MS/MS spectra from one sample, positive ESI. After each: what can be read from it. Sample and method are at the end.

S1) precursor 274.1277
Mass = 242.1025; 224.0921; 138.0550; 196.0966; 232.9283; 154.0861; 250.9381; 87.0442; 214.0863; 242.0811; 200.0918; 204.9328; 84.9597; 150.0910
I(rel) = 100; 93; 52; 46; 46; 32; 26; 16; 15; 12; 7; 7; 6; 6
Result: C12H20NO6+; most likely C12H19NO6 as [M+H]+. No structure assigned. RT = 2.2 min.
Peak assignments: 87.0442 C4H7O2+ | 138.0550 C7H8NO2+ | 150.0910 C9H12NO+ | 154.0861 C8H12NO2+ | 196.0966 C10H14NO3+ loss of C2H6O3 | 200.0918 C9H14NO4+ loss of C3H6O2 | 224.0921 C11H14NO4+ loss of CH6O2 | 242.1025 C11H16NO5+ loss of CH4O

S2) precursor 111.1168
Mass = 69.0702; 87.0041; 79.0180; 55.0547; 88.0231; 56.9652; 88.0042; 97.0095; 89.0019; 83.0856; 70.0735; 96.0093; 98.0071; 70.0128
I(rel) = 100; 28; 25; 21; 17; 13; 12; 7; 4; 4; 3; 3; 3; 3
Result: Best ion formula, uncertain: C8H15+. RT = 2.2 min.
Peak assignments: 55.0547 C4H7+ loss of C4H8 | 69.0702 C5H9+ loss of C3H6

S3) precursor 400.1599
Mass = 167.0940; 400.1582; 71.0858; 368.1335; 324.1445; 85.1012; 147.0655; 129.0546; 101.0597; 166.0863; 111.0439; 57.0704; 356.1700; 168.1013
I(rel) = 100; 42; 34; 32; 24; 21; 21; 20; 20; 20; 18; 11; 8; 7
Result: Best ion formula, uncertain: C18H26NO9+. RT = 2.3 min.
Peak assignments: 57.0704 C4H9+ | 71.0858 C5H11+ | 85.1012 C6H13+ | 101.0597 C5H9O2+ | 111.0439 C6H7O2+ | 129.0546 C6H9O3+ | 147.0655 C6H11O4+ | 166.0863 C9H12NO2+ | 167.0940 C9H13NO2+• | 168.1013 C9H14NO2+ | 324.1445 C16H22NO6+ loss of C2H4O3 | 356.1700 C17H26NO7+ loss of CO2 | 368.1335 C17H22NO8+ loss of CH4O | 400.1582 precursor

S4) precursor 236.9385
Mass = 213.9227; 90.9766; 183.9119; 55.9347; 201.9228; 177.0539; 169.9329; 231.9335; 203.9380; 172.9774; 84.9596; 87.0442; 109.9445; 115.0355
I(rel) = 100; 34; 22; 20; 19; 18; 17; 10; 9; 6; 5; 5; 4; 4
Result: Reads as inorganic or metal-containing ion. RT = 2.3 min

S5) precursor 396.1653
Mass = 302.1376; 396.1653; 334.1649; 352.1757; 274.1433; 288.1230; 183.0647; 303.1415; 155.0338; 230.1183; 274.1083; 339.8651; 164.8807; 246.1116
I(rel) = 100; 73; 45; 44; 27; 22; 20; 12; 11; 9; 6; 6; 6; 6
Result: C19H26NO8+; most likely C19H25NO8 as [M+H]+. No structure assigned. RT = 2.3 min.
Peak assignments: 155.0338 C7H7O4+ | 183.0647 C9H11O4+ | 230.1183 C14H16NO2+ | 246.1116 C14H16NO3+ | 274.1083 C15H16NO4+ | 274.1433 C16H20NO3+ | 288.1230 C16H18NO4+ | 302.1376 C17H20NO4+ loss of C2H6O4 | 334.1649 C18H24NO5+ loss of CH2O3 | 352.1757 C18H26NO6+ loss of CO2 | 396.1653 precursor

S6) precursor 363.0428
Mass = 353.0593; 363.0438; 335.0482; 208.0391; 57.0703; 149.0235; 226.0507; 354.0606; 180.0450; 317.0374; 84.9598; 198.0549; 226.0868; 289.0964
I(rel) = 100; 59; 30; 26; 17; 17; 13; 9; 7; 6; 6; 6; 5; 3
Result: Neutral losses: CO to 335.0482. Small ions: 57.0703 C4H9+. Formula: undetermined. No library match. RT = 2.4 min

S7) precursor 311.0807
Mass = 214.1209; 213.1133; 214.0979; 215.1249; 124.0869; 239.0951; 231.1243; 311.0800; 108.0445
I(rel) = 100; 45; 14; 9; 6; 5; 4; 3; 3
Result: Tentative formulas, best first: C12H15N4O4S+ (score 0.60, explains 91%); C11H21O6P2+ (score 0.17, explains 76%). Top candidate: [M+H]+ of C12H14N4O4S. Assuming C12H15N4O4S+: fragment formulas: 239.0951 C10H15N4OS+, 231.1243 C12H15N4O+, 214.0979 C12H12N3O+, 213.1133 C12H13N4+, 124.0869 C6H10N3+. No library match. RT = 2.4 min

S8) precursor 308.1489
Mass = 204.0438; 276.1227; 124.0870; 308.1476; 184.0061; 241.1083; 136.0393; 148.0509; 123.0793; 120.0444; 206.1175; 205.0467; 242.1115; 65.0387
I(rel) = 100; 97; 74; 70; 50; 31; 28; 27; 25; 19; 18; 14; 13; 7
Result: Best ion formula, uncertain: C16H22NO5+. A better scan would help confirm this. RT = 2.4 min

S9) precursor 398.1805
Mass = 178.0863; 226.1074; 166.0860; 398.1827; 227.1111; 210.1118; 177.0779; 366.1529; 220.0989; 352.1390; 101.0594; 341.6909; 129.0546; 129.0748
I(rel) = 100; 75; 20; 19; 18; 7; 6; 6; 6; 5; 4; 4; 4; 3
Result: Tentative formulas, best first: C19H28NO8+ (score 0.69, explains 87%). Top candidate: [M+NH4]+ of C19H24O8. Assuming C19H28NO8+: main product ions: 366.1529 C18H24NO7+, 352.1390 C17H22NO7+, 226.1074 C11H16NO4+, 210.1118 C11H16NO3+, 178.0863 C10H12NO2+, 166.0860 C9H12NO2+, 129.0546 C6H9O3+, 101.0594 C5H9O2+. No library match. RT = 2.6 min

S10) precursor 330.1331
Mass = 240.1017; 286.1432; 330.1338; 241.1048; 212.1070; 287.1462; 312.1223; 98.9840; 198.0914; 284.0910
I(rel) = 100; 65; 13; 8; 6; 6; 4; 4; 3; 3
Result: C18H20NO5+; most likely C18H19NO5 as [M+H]+. No structure assigned. RT = 2.7 min.
Peak assignments: 212.1070 C14H14NO+ | 240.1017 C15H14NO2+ loss of C3H6O3 | 286.1432 C17H20NO3+ loss of CO2 | 312.1223 C18H18NO4+ loss of H2O | 330.1338 precursor

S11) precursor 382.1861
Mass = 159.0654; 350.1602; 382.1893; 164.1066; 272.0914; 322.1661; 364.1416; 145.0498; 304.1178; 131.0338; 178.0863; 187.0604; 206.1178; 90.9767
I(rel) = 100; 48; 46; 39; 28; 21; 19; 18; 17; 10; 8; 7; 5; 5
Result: Neutral losses: CH4O to 350.1602, C2H4O2 to 322.1661. Tentative formulas, best first: C19H28NO7+ (score 0.49, explains 66%). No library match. RT = 2.7 min

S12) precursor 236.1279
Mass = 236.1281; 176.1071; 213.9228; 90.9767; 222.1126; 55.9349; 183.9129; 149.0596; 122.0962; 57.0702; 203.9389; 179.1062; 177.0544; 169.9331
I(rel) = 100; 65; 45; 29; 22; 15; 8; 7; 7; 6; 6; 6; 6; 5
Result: C13H18NO3+; most likely C13H17NO3 as [M+H]+. No structure assigned. RT = 2.7 min.
Peak assignments: 57.0702 C4H9+ | 122.0962 C8H12N+ | 149.0596 C9H9O2+ loss of C4H9NO | 176.1071 C11H14NO+ loss of C2H4O2 | 177.0544 C10H9O3+ loss of C3H9N | 179.1062 C11H15O2+ loss of C2H3NO | 222.1126 C12H16NO3+ loss of CH2 | 236.1281 precursor

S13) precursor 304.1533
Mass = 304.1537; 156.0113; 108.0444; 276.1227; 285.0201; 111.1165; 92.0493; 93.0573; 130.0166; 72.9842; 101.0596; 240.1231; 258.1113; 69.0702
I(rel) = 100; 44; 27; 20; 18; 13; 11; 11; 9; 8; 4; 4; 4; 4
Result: C17H22NO4+; most likely C17H21NO4 as [M+H]+. No structure assigned. A better scan would help confirm this. RT = 2.8 min.
Peak assignments: 69.0702 C5H9+ | 92.0493 C6H6N+ | 93.0573 C6H7N+• | 101.0596 C5H9O2+ | 108.0444 C6H6NO+ | 111.1165 C8H15+ | 240.1231 C12H18NO4+ loss of C5H4 | 258.1113 C15H16NO3+ loss of C2H6O | 276.1227 C15H18NO4+ loss of C2H4 | 304.1537 precursor
Structure candidates for C17H21NO4 [M+H]+, most likely first: 0.31 CCOC(=O)CC1=NC(C)(C)Cc2cc3c(cc21)OCCO3 | 0.69 something else

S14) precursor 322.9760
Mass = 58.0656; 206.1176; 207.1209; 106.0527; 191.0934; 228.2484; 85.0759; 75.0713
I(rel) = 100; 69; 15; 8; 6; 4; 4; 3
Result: The ion is C10H9ClKN4O2S+. Another ion of the same compound would help confirm this. RT = 2.8 min

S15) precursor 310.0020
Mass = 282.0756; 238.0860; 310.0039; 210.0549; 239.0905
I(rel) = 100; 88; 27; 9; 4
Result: The ion is C10H10ClN3NaO3S+. Another ion of the same compound would help confirm this. RT = 2.9 min

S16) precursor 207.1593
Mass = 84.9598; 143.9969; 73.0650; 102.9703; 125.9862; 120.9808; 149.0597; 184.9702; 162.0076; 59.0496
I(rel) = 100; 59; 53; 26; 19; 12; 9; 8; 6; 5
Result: C10H23O4+; most likely C10H22O4 as [M+H]+. No structure assigned. Much of the strong signal is not assigned to this ion. RT = 2.9 min

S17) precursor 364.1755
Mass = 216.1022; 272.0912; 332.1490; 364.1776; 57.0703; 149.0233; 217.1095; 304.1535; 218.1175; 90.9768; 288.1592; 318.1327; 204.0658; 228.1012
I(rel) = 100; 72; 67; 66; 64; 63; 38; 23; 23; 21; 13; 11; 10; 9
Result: Neutral losses: CH4O to 332.1490, C2H6O to 318.1327, C2H4O2 to 304.1535, C6H10O4 to 218.1175. Tentative formulas, best first: C19H26NO6+ (score 0.62, explains 76%). Assuming C19H26NO6+: main product ions: 332.1490 C18H22NO5+, 318.1327 C17H20NO5+, 304.1535 C17H22NO4+, 288.1592 C17H22NO3+, 228.1012 C14H14NO2+, 218.1175 C13H16NO2+, 216.1022 C13H14NO2+, 204.0658 C11H10NO3+, 149.0233 C8H5O3+, 57.0703 C4H9+. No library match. RT = 3.0 min

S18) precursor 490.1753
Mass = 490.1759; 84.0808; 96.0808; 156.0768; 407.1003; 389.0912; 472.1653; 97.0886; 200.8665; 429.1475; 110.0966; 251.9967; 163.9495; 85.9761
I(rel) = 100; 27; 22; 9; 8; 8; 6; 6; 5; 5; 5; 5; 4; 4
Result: Neutral losses: H2O to 472.1653. Small ions: 110.0966 C7H12N+, 96.0808 C6H10N+, 84.0808 C5H10N+. Formula: undetermined. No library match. RT = 3.0 min

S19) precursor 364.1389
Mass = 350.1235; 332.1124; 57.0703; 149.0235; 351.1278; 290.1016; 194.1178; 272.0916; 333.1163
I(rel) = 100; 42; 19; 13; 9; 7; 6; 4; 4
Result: Neutral losses: CH4O to 332.1124. Tentative formulas, best first: C18H22NO7+ (score 0.85, explains 82%). Assuming C18H22NO7+: fragment formulas: 350.1235 C17H20NO7+, 332.1124 C17H18NO6+, 290.1016 C15H16NO5+, 272.0916 C15H14NO4+, 194.1178 C11H16NO2+, 149.0235 C8H5O3+, 57.0703 C4H9+. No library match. RT = 3.0 min

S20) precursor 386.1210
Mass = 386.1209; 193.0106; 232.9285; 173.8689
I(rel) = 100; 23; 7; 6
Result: Best ion formula, uncertain: C18H21NNaO7+. Another ion of the same compound would help confirm this. RT = 3.0 min.
Peak assignments: 193.0106 C7H6NaO5+ | 386.1209 precursor

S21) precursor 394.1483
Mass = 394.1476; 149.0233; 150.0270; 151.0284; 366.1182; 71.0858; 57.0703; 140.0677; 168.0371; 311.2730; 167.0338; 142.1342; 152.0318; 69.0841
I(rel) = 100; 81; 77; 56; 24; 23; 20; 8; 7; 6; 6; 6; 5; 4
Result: Neutral losses: C2H4 to 366.1182. Small ions: 71.0858 C5H11+, 57.0703 C4H9+. Formula: undetermined. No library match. RT = 3.1 min

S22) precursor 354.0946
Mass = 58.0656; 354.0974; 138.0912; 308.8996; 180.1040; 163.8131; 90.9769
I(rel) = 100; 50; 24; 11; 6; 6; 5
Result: C17H17NNaO6+; most likely C17H17NO6 as [M+Na]+. No structure assigned. Another ion of the same compound would help confirm this. RT = 3.1 min.
Peak assignments: 58.0656 C3H8N+ | 138.0912 C8H12NO+ | 354.0974 precursor

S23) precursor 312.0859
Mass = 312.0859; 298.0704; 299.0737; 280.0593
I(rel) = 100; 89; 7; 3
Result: Tentative formulas, best first: C17H14NO5+ (score 0.79, explains 73%). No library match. RT = 3.2 min

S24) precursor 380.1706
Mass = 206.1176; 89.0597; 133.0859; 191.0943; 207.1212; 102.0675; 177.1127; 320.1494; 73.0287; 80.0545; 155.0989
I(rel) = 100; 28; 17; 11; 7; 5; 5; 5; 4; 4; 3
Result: C19H26NO7+; most likely C19H25NO7 as [M+H]+. No structure assigned. RT = 3.3 min.
Peak assignments: 73.0287 C3H5O2+ | 89.0597 C4H9O2+ | 133.0859 C6H13O3+ | 177.1127 C8H17O4+ | 191.0943 C11H13NO2+• | 206.1176 C12H16NO2+ | 320.1494 C17H22NO5+ loss of C2H4O2

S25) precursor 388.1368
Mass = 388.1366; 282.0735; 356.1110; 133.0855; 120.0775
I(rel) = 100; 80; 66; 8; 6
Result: C18H23NNaO7+; most likely C18H23NO7 as [M+Na]+. No structure assigned. Another ion of the same compound would help confirm this. RT = 3.3 min.
Peak assignments: 120.0775 C6H11NNa+ | 133.0855 C6H13O3+ | 282.0735 C14H13NNaO4+ | 356.1110 C17H19NNaO6+ loss of CH4O | 388.1366 precursor

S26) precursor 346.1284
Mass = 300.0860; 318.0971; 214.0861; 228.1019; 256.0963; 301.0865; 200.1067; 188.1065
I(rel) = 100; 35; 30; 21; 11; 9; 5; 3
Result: Neutral losses: C2H4 to 318.0971, C2H6O to 300.0860, C5H8O4 to 214.0861. Tentative formulas, best first: C18H20NO6+ (score 0.85, explains 78%). Assuming C18H20NO6+: main product ions: 318.0971 C16H16NO6+, 300.0860 C16H14NO5+, 256.0963 C15H14NO3+, 228.1019 C14H14NO2+, 214.0861 C13H12NO2+, 200.1067 C13H14NO+. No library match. RT = 3.3 min

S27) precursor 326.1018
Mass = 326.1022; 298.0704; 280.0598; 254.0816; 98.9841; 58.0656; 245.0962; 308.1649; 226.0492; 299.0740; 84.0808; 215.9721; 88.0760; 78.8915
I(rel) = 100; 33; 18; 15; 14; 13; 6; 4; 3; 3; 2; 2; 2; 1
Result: Neutral losses: C2H4 to 298.0704, C2H6O to 280.0598. Tentative formulas, best first: C18H16NO5+ (score 0.82, explains 71%). Top candidate: [M+H]+ of C18H15NO5. Assuming C18H16NO5+: main product ions: 298.0704 C16H12NO5+, 280.0598 C16H10NO4+, 254.0816 C15H12NO3+, 226.0492 C13H8NO3+, 58.0656 C3H8N+. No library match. RT = 3.3 min

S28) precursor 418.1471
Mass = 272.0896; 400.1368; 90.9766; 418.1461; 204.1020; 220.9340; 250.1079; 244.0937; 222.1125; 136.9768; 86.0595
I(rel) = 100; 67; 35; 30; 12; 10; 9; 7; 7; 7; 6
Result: C19H25NNaO8+; most likely C19H25NO8 as [M+Na]+. No structure assigned. Another ion of the same compound would help confirm this. RT = 3.3 min.
Peak assignments: 86.0595 C4H8NO+ | 204.1020 C12H14NO2+ | 222.1125 C12H16NO3+ | 244.0937 C12H15NNaO3+ | 250.1079 C13H16NO4+ | 272.0896 C13H15NNaO4+ | 400.1368 C19H23NNaO7+ loss of H2O | 418.1461 precursor

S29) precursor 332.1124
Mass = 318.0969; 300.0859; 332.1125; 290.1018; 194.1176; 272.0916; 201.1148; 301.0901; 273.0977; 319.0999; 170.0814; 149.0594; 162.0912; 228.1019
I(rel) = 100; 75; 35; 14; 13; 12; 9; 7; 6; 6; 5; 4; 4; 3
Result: Best ion formula, uncertain: C17H18NO6+. RT = 3.3 min.
Peak assignments: 149.0594 C9H9O2+ | 170.0814 C8H12NO3+ | 272.0916 C15H14NO4+ loss of C2H4O2 | 290.1018 C15H16NO5+ loss of C2H2O | 300.0859 C16H14NO5+ loss of CH4O | 318.0969 C16H16NO6+ loss of CH2 | 332.1125 precursor

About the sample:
Mass spectrometer: Q Exactive
Run type: standard
Material: standard mix
Method: C18 RP UHPLC positive, Q Exactive
Dataset: Neurogerm Core buffer-stored samples.
